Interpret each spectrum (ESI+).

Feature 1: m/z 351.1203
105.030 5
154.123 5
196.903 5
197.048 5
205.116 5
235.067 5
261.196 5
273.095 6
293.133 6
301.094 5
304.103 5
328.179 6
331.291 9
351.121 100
Tentative composition C19H20NaO5+. This ion alone may not settle the call. Retention 5.6 min.

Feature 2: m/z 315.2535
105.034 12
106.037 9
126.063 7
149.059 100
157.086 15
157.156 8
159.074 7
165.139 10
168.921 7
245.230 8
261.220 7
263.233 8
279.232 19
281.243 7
Tentative composition C18H35O4+. Retention 5.6 min.

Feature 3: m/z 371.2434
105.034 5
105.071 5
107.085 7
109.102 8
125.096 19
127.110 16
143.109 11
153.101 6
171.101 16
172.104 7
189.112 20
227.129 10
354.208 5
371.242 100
Tentative composition C20H35O6+. A better scan would help confirm this. Retention 5.5 min.

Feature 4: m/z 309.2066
123.044 5 C7H7O2+ (C11H22O2 lost)
123.092 5
153.073 4
155.104 5
193.122 100 C12H17O2+ (C6H12O2 lost)
194.125 16
223.134 4 C13H19O3+ (C5H10O lost)
223.174 4
247.208 4
249.147 11 C15H21O3+ (C3H8O lost)
273.184 8 C18H25O2+ (2 H2O lost)
275.205 6
291.195 11 C18H27O3+ (H2O lost)
293.209 8
Tentative composition C18H29O4+. Retention 5.7 min.

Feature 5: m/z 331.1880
105.033 24 C7H5O+
106.037 6
141.128 6 C9H17O+ (C9H11NaO3 lost)
149.060 100 C9H9O2+ (C9H19NaO2 lost)
150.062 25
164.996 7
186.876 6
204.053 8
230.172 8
271.166 6 C16H24NaO2+ (C2H4O2 lost)
294.220 7
295.227 6
329.203 9
331.189 84 precursor
[M+Na]+ of C18H28O4; best candidate, uncertain: 2-(2-heptoxyethoxy)ethyl benzoate, CCCCCCCOCCOCCOC(=O)c1ccccc1. Retention 5.7 min.
Structure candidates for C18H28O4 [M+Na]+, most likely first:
  54% 2-(2-heptoxyethoxy)ethyl benzoate, CCCCCCCOCCOCCOC(=O)c1ccccc1
  46% not listed

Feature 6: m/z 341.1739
91.054 6 C7H7+
105.034 11 C7H5O+
105.069 9 C8H9+
107.049 11 C7H7O+
133.065 22 C9H9O+
135.082 16
145.062 11 C10H9O+ (C11H16O3 lost)
163.075 47 C10H11O2+ (C11H14O2 lost)
173.096 19 C12H13O+ (C9H12O3 lost)
191.106 100 C12H15O2+ (C9H10O2 lost)
192.113 9
325.144 12 C20H21O4+ (CH4 lost)
339.111 9
341.177 11 precursor
[M+H]+ of C21H24O4, probably Bisphenol A diglycidyl ether, CC(C)(c1ccc(OCC2CO2)cc1)c1ccc(OCC2CO2)cc1. Retention 5.6 min.
Structure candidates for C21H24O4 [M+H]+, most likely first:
  78% Bisphenol A diglycidyl ether, CC(C)(c1ccc(OCC2CO2)cc1)c1ccc(OCC2CO2)cc1
  3% CCC(c1ccc(OCC2CO2)cc1)c1ccc(OCC2CO2)cc1
  19% not listed

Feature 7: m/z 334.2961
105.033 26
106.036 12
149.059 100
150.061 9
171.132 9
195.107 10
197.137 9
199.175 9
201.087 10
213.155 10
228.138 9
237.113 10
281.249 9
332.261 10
Tentative composition C18H40NO4+. A better scan would help confirm this. Retention 5.6 min.

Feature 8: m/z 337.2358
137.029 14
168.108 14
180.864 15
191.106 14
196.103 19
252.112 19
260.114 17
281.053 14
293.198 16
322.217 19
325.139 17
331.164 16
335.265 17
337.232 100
Tentative composition C18H34NaO4+. This ion alone may not settle the call. Retention 5.6 min.

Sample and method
Organism: Homo sapiens
Acquired on: maXis
Material: skin swab
Project: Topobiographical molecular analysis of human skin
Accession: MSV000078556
